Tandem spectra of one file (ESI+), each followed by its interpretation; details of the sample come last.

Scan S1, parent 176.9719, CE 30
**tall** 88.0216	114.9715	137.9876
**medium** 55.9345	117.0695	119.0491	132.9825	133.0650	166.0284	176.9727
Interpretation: Reads as inorganic or metal-containing ion. It comes off at 3.9 min.

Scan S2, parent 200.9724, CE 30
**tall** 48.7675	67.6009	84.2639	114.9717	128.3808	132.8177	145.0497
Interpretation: Reads as inorganic or metal-containing ion. A better scan would help confirm this. It comes off at 3.9 min.

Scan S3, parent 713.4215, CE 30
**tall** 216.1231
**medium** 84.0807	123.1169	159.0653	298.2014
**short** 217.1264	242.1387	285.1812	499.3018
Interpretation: Best ion formula, uncertain: C36H61N2O12+. It comes off at 3.9 min.
Assigned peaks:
  m/z 84.0807 C5H10N+
  m/z 123.1169 C9H15+
  m/z 159.0653 C7H11O4+
  m/z 216.1231 C10H18NO4+
  m/z 242.1387 C12H20NO4+
  m/z 285.1812 C14H25N2O4+
  m/z 298.2014 C16H28NO4+
  m/z 499.3018 C25H43N2O8+

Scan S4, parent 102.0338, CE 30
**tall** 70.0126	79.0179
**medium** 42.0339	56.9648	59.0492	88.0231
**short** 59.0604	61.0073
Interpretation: No confident match or formula. It comes off at 3.9 min.

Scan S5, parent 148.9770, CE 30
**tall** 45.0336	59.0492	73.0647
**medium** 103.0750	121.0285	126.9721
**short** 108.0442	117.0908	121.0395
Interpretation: Unassigned. The spectrum may be mixed. It comes off at 3.9 min.

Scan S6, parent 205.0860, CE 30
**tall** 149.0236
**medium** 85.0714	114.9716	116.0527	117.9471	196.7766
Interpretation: The ion is C12H13O3+. Much of the strong signal is not assigned to this ion. It comes off at 4.0 min.

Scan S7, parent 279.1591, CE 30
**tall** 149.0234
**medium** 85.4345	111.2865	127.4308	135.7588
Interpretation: Ion C16H23O4+, likely [M+H]+ of C16H22O4; structure open. Likely class: Benzene and substituted derivatives. A better scan would help confirm this. It comes off at 4.0 min.
Structure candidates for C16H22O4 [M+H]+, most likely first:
  0.30 Dibutyl phthalate, CCCCOC(=O)c1ccccc1C(=O)OCCCC
  0.06 Diisobutyl phthalate, CC(C)COC(=O)c1ccccc1C(=O)OCC(C)C
  0.04 Octyl hydrogen phthalate, CCCCCCCCOC(=O)c1ccccc1C(=O)O
  0.60 not listed
Assigned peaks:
  m/z 149.0234 C8H5O3+

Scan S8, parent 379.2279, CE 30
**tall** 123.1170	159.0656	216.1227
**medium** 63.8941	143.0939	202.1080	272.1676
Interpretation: By mass alone: 159.0656 C7H11O4+, 123.1170 C9H15+. It comes off at 4.0 min.

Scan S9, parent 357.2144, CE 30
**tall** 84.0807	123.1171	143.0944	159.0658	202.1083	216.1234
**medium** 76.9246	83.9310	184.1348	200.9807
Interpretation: Reads as multiply charged ion. This ion alone may not settle the call. It comes off at 4.0 min.

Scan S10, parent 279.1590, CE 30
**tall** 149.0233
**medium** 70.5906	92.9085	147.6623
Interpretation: Ion C16H23O4+, likely [M+H]+ of C16H22O4; structure open. Likely class: Benzene and substituted derivatives. A better scan would help confirm this. It comes off at 4.1 min.
Structure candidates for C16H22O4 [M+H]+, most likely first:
  0.30 Diisobutyl phthalate, CC(C)COC(=O)c1ccccc1C(=O)OCC(C)C
  0.07 Dibutyl phthalate, CCCCOC(=O)c1ccccc1C(=O)OCCCC
  0.05 Octyl hydrogen phthalate, CCCCCCCCOC(=O)c1ccccc1C(=O)O
  0.58 not listed
Assigned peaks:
  m/z 149.0233 C8H5O3+

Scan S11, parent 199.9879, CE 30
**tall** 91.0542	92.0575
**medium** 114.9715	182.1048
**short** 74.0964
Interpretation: Probably not a sample metabolite as such: iron adduct ion, FeC5H8N2O3+. A better scan would help confirm this. It comes off at 4.1 min.

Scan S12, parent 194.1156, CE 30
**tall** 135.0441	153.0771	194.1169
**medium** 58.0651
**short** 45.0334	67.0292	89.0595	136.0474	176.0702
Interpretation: By mass alone: 153.0771 C6H9N4O+, 89.0595 C4H9O2+, 58.0651 C3H8N+. It comes off at 4.1 min.

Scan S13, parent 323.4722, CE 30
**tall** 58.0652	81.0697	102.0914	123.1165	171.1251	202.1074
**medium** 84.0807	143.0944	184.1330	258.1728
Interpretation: By mass alone: 123.1165 C9H15+, 102.0914 C5H12NO+, 84.0807 C5H10N+, 81.0697 C6H9+, 58.0652 C3H8N+. The spectrum may be mixed. It comes off at 4.1 min.

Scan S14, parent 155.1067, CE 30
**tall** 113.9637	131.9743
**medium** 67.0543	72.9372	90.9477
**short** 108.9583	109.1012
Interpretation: Ion C9H15O2+, likely [M+H]+ of C9H14O2; structure open. Much of the strong signal is not assigned to this ion. The spectrum may be mixed. It comes off at 4.1 min.

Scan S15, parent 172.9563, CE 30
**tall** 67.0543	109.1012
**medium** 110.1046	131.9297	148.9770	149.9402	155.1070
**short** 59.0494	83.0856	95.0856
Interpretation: Reads as inorganic or metal-containing ion. A better scan would help confirm this. The spectrum may be mixed. It comes off at 4.1 min.

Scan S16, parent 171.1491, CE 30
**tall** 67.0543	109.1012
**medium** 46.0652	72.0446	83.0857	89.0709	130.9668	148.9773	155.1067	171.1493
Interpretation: Ion C9H19N2O+, likely [M+H]+ of C9H18N2O; structure open. It comes off at 4.1 min.
Assigned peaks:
  m/z 46.0652 C2H8N+
  m/z 67.0543 C5H7+
  m/z 72.0446 C3H6NO+ loss of C6H13N
  m/z 83.0857 C6H11+ loss of C3H8N2O
  m/z 89.0709 C3H9N2O+ loss of C6H10
  m/z 109.1012 C8H13+ loss of CH6N2O
  m/z 171.1493 precursor

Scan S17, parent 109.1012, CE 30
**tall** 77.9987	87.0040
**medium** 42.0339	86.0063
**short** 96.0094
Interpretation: The ion is C8H13+. May be an in-source fragment. Much of the strong signal is not assigned to this ion. It comes off at 4.1 min.

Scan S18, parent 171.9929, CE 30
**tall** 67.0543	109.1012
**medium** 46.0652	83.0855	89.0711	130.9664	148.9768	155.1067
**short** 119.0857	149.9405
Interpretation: Reads as inorganic or metal-containing ion. A better scan would help confirm this. The spectrum may be mixed. It comes off at 4.1 min.

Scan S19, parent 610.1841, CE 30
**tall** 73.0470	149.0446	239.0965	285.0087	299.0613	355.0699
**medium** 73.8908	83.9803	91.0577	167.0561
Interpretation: Reads as siloxane background ion. It comes off at 4.1 min.

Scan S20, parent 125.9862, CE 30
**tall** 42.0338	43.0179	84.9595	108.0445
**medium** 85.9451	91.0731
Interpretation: Reads as inorganic or metal-containing ion. It comes off at 4.1 min.

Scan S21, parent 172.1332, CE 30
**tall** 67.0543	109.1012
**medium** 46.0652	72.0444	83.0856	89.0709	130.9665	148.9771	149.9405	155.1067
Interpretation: Ion C9H18NO2+, likely [M+NH4]+ of C9H14O2; structure open. It comes off at 4.1 min.
Assigned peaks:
  m/z 67.0543 C5H7+
  m/z 83.0856 C6H11+ loss of C3H7NO2
  m/z 109.1012 C8H13+ loss of CH5NO2
  m/z 155.1067 C9H15O2+ loss of NH3

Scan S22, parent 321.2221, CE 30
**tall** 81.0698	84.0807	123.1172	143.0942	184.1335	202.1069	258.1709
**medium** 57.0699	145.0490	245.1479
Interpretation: By mass alone: 123.1172 C9H15+, 84.0807 C5H10N+, 81.0698 C6H9+, 57.0699 C4H9+. The spectrum may be mixed. It comes off at 4.1 min.

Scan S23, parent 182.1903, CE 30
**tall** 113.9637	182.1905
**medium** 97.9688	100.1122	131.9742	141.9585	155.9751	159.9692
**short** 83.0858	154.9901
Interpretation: The ion is C12H24N+. Much of the strong signal is not assigned to this ion. The spectrum may be mixed. It comes off at 4.1 min.

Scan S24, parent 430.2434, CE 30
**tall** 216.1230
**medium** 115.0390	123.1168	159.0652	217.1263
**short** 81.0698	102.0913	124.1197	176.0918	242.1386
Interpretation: Likely COC(=O)CCC(=O)OCCN1C(C)(C)CC(OC(=O)CCC(=O)OC)CC1(C)C (C21H35NO8, [M+H]+). It comes off at 4.1 min.
Structure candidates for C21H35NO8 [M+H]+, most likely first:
  0.78 COC(=O)CCC(=O)OCCN1C(C)(C)CC(OC(=O)CCC(=O)OC)CC1(C)C
  0.22 not listed
Assigned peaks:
  m/z 81.0698 C6H9+
  m/z 102.0913 C5H12NO+
  m/z 115.0390 C5H7O3+ (*C(=O)CCC(=O)OC)
  m/z 123.1168 C9H15+
  m/z 159.0652 C7H11O4+ (*CCOC(=O)CCC(=O)OC)
  m/z 176.0918 C7H14NO4+
  m/z 216.1230 C10H18NO4+
  m/z 242.1386 C12H20NO4+

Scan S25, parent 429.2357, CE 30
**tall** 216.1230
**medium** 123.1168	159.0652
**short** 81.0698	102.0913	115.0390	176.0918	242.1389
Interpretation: Reads as multiply charged ion. This ion alone may not settle the call. It comes off at 4.1 min.

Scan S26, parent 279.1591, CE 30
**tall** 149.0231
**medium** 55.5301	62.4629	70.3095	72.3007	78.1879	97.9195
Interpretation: Ion C16H23O4+, likely [M+H]+ of C16H22O4; structure open. Likely class: Benzene and substituted derivatives. A better scan would help confirm this. It comes off at 4.1 min.
Structure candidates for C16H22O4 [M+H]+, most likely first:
  0.30 Dibutyl phthalate, CCCCOC(=O)c1ccccc1C(=O)OCCCC
  0.07 Diisobutyl phthalate, CC(C)COC(=O)c1ccccc1C(=O)OCC(C)C
  0.03 MEHP, CCCCC(CC)COC(=O)c1ccccc1C(=O)O
  0.60 not listed
Assigned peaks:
  m/z 149.0231 C8H5O3+

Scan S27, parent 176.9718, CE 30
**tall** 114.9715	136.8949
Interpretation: Reads as inorganic or metal-containing ion. A better scan would help confirm this. It comes off at 4.1 min.

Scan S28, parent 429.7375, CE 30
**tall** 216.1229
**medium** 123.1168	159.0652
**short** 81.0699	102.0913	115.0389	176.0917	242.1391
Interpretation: By mass alone: 159.0652 C7H11O4+, 123.1168 C9H15+, 115.0389 C5H7O3+, 81.0699 C6H9+. The spectrum may be mixed. It comes off at 4.1 min.

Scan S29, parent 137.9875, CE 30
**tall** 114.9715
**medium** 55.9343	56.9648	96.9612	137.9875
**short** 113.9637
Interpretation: Reads as inorganic or metal-containing ion. It comes off at 4.1 min.

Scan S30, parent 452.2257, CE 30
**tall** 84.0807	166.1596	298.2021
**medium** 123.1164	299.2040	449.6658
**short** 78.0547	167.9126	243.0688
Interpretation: [M+Na]+ of C21H35NO8; best candidate, uncertain: COC(=O)CCC(=O)OCCN1C(C)(C)CC(OC(=O)CCC(=O)OC)CC1(C)C. It comes off at 4.1 min.
Structure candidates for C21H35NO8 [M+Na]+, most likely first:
  0.51 COC(=O)CCC(=O)OCCN1C(C)(C)CC(OC(=O)CCC(=O)OC)CC1(C)C
  0.49 not listed
Assigned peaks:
  m/z 78.0547 C2H8NO2+
  m/z 84.0807 C5H10N+
  m/z 123.1164 C9H15+
  m/z 166.1596 C11H20N+
  m/z 298.2021 C16H28NO4+

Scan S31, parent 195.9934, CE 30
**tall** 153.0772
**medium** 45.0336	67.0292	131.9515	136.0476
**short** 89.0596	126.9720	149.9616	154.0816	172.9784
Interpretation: Unassigned. It comes off at 4.1 min.

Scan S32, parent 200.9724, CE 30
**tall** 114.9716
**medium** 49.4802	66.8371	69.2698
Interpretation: Reads as inorganic or metal-containing ion. A better scan would help confirm this. It comes off at 4.1 min.

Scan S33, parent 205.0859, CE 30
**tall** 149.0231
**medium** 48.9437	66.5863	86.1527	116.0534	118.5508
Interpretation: The ion is C12H13O3+. Much of the strong signal is not assigned to this ion. It comes off at 4.2 min.

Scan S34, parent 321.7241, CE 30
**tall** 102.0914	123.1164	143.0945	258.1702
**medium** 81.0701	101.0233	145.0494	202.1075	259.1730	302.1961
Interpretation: By mass alone: 102.0914 C5H12NO+, 101.0233 C4H5O3+, 81.0701 C6H9+. The spectrum may be mixed. It comes off at 4.2 min.

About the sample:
Instrument: Thermo Orbitrap Exploris 120
Strain: isolate ER1
Method: positive ion mode
Material: sterilized milk culture
Group: thermophile
Treatment: thermophilic isolate inoculated, 55 C for 48 hours
This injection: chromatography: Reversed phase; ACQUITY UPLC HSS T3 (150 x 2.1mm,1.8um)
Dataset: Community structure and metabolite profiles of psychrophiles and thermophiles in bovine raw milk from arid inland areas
